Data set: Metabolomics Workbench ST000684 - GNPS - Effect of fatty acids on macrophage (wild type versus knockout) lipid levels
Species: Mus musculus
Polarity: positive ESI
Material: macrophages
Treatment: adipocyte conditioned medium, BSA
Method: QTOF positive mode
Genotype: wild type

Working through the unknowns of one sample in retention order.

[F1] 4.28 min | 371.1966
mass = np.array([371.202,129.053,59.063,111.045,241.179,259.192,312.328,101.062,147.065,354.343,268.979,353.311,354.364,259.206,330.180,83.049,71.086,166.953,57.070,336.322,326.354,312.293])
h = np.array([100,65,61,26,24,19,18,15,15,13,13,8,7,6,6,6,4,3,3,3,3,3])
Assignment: Small ions: 111.045 C6H7O2+, 83.049 C5H7O+, 71.086 C5H11+, 57.070 C4H9+. No formula scored well. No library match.

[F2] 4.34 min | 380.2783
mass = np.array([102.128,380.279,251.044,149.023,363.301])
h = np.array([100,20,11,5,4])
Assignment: Small ions: 102.128 C6H16N+. Candidate ion formulas, none certain: C22H38NO4+ 0.23. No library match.

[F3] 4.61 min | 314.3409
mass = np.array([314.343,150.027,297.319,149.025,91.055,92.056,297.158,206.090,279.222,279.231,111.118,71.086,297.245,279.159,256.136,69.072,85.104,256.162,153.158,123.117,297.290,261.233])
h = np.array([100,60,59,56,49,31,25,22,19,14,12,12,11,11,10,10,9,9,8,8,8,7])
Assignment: Small ions: 111.118 C8H15+, 91.055 C7H7+, 71.086 C5H11+. Possible markers: 91.055 (benzyl or tropylium). No formula scored well. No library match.

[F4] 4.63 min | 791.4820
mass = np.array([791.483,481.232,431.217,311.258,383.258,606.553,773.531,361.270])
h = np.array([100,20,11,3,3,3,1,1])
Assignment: Tentative composition C42H73NaO10P+.
Annotated peaks: 311.258: C19H35O3+; 361.270: C21H38NaO3+; 383.258: C25H35O3+; 791.483: precursor

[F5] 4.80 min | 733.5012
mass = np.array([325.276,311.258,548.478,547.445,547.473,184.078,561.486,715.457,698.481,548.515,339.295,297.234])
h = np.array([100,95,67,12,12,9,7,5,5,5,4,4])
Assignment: Composition C39H74O10P+; not identified further. Class: Glycerophospholipids. Confidence 0.92.
Annotated peaks: 311.258: C19H35O3+; 547.445: C31H64O5P+; 547.473: C35H63O4+; 548.478: C35H64O4+•; 561.486: C36H65O4+

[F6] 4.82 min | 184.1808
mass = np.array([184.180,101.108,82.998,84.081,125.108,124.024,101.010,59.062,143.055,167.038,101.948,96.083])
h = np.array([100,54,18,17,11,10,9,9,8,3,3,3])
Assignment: Tentative composition C10H22N3+. This ion alone may not settle the call. Confidence 0.89.
Annotated peaks: 84.081: C5H10N+; 101.108: C5H13N2+; 125.108: C7H13N2+; 184.180: precursor

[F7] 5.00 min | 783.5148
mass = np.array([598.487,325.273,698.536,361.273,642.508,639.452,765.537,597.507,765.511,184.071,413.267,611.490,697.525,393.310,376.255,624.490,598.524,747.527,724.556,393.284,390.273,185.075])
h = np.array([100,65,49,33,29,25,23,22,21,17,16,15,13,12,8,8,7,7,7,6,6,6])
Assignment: Tentative composition C43H76O10P+. This ion alone may not settle the call. Confidence 0.56.
Annotated peaks: 325.273: C20H37O3+; 361.273: C23H37O3+; 393.284: C20H41O7+; 393.310: C21H46O4P+; 597.507: C36H69O6+; 611.490: C36H67O7+; 639.452: C40H64O4P+

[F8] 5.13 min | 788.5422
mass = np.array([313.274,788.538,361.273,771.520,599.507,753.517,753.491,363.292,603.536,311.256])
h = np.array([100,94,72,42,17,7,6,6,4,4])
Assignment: Tentative composition C42H79NO10P+.
Annotated peaks: 311.256: C19H35O3+; 313.274: C19H37O3+; 361.273: C23H37O3+; 603.536: C39H71O4+; 771.520: C42H76O10P+; 788.538: precursor

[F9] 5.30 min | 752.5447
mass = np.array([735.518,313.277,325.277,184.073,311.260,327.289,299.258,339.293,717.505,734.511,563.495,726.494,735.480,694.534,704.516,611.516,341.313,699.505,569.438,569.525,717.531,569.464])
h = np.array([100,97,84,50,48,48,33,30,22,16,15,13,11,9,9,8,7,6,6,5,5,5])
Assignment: Mass differences fit NH3 to 735.518, H2O + NH3 to 717.505. Candidate ion formulas, none certain: C39H79NO10P+ 0.81. Under C39H79NO10P+: main product ions: 735.518 C39H76O10P+, 717.505 C39H74O9P+, 694.534 C37H77NO8P+, 611.516 C37H72O4P+, 569.438 C33H61O7+, 327.289 C20H39O3+, 299.258 C18H35O3+, 184.073 C5H15NO4P+. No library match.

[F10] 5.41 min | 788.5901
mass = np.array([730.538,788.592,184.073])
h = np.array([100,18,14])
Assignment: Tentative composition C42H83N3O8P+. Confidence 0.58.
Chance of each structure for C42H82N3O8P [M+H]+: CCCCCCCCCCCCCCCC(=O)OCC(COP(=O)([O-])OCC[N+](C)(C)C)OC(=O)CCCCCCCCCCCCC1(CCCC)N=N1 0.14; CCCCCCCCCCCCCCCCCC(=O)OCC(COP(=O)([O-])OCC[N+](C)(C)C)OC(=O)CCCCCCCCCCC1(CCCC)N=N1 0.05; CCCCCCCCCCCCCCCCCC(=O)OCC(COP(=O)([O-])OCC[N+](C)(C)C)OC(=O)CCCCC1(CCCCCCCCCC)N=N1 0.03; something else 0.78
Annotated peaks: 184.073: C5H15NO4P+; 730.538: C40H77NO8P+; 788.592: precursor

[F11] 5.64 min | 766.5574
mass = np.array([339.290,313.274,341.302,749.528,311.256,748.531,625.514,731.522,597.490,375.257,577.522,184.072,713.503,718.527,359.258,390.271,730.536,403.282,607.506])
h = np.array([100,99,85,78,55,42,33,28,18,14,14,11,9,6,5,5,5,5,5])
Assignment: C40H81NO10P+; most likely C40H77O10P as [M+NH4]+. No structure assigned. Class: Glycerophospholipids. Confidence 0.87.
Annotated peaks: 184.072: C5H15NO4P+; 311.256: C19H35O3+; 313.274: C19H37O3+; 339.290: C21H39O3+; 359.258: C23H35O3+; 375.257: C26H33NO+•; 403.282: C25H39O4+; 597.490: C39H65O4+; 607.506: C34H72O6P+; 625.514: C34H74O7P+; 730.536: C40H77NO8P+; 731.522: C40H76O9P+; 749.528: C40H78O10P+

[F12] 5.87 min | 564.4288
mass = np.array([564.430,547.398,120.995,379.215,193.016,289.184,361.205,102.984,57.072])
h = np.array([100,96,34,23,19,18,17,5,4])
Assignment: Composition C30H62NO6S+; not identified further.

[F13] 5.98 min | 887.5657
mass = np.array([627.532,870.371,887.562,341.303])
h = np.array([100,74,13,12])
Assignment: C47H84O13P+; most likely C47H83O13P as [M+H]+. No structure assigned. Class: Glycerophospholipids. Confidence 0.82.
Annotated peaks: 341.303: C21H41O3+; 627.532: C41H71O4+; 887.562: precursor

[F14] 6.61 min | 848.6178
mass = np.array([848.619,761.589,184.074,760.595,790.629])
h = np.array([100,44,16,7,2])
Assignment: Tentative composition C49H87NO8P+. This scan alone may not settle the call.

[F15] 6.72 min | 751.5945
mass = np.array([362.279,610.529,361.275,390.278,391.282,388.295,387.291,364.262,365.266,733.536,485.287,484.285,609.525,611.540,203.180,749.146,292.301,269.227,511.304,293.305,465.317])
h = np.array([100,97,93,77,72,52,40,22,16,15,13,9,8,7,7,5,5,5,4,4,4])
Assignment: Candidate ion formulas, none certain: C40H84N2O8P+ 0.15. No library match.

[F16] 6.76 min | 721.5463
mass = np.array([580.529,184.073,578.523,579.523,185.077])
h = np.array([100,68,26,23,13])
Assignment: Candidate ion formulas, none certain: C38H78N2O8P+ 0.12. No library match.

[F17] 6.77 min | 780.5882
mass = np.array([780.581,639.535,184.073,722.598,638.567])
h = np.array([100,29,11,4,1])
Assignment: Tentative composition C43H84NNaO7P+. This ion alone may not settle the call. Confidence 0.77.

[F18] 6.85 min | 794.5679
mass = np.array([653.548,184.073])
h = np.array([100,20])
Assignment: Composition C45H81NO8P+; not identified further.

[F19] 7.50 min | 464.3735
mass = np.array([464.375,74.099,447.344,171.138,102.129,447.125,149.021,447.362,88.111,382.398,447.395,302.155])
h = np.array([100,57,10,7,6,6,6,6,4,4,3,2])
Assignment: Tentative composition C28H50NO4+. This scan alone may not settle the call.

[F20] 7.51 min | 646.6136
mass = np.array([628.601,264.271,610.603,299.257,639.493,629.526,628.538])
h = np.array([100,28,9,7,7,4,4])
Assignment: Mass differences fit H2O to 628.601. Candidate ion formulas, none certain: C42H80NO3+ 0.91. The first would be C42H79NO3 as [M+H]+. Under C42H80NO3+: main product ions: 628.601 C42H78NO2+, 299.257 C18H35O3+. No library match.

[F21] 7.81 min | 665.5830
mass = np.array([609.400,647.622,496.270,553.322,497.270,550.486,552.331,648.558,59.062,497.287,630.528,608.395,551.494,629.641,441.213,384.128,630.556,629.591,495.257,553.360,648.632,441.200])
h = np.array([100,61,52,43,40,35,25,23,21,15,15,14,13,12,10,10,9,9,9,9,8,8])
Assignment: Composition C40H77N2O5+; not identified further. This ion alone may not settle the call.

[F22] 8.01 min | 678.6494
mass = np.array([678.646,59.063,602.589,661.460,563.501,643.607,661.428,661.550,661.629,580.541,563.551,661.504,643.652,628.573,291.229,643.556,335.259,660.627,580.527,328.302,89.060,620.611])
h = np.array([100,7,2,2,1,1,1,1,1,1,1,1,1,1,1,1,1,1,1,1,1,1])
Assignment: Likely inorganic or metal-containing ion. Confidence 0.65.
